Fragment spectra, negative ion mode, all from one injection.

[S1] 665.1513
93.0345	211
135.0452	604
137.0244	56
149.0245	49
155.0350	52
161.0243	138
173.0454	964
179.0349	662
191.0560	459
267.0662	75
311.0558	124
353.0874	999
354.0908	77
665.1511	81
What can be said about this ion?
Ion formula C33H29O15-; adduct and structure open. Likely class: Organooxygen compounds. (p = 1.00). Energy setting: 27.5.

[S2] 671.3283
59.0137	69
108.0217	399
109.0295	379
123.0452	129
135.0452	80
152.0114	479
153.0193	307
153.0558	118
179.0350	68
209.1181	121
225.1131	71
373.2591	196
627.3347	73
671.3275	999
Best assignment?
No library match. Formula: undetermined. Low-mass fragments fit 153.0558 C8H9O3-, 123.0452 C7H7O2-, 109.0295 C6H5O2-. Energy setting: 27.5.

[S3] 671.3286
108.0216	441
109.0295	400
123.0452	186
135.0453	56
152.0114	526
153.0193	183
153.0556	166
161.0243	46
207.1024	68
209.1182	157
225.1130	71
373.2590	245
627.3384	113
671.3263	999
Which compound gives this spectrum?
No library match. Formula: undetermined. Low-mass fragments fit 123.0452 C7H7O2-, 109.0295 C6H5O2-. Energy setting: 27.5.

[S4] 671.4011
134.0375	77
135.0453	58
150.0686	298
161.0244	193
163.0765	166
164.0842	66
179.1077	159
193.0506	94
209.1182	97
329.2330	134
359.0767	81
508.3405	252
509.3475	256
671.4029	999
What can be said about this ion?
Tentative composition C35H59O12-. (p = 0.59). Energy setting: 27.5.

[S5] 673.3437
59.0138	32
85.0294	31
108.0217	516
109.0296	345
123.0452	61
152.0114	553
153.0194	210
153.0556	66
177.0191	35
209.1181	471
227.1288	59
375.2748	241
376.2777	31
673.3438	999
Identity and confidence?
Tentative composition C33H53O14-. The call may need more than this one scan. (p = 0.67). Energy setting: 27.5.

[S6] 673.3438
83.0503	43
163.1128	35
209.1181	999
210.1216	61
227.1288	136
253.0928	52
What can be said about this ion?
Likely the lipid MGDG 24:4;O4 (C33H54O14, [M-H]-). (p = 0.75). Energy setting: 27.5.

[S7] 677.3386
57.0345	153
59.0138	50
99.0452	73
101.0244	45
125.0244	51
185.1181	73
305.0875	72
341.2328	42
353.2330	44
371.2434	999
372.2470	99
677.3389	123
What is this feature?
C32H53O15-; most likely C32H54O15 as [M-H]-. No structure assigned. Energy setting: 27.5.

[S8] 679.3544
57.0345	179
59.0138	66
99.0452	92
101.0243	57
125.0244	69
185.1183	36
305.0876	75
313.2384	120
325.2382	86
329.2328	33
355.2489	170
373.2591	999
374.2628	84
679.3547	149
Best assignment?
Tentative composition C32H55O15-. Energy setting: 27.5.

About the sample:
Species named by the depositors: Canna indica
Instrument: Q Exactive
Study: Reference metabolome of Canna indica, several tissues, redundant spectra removed
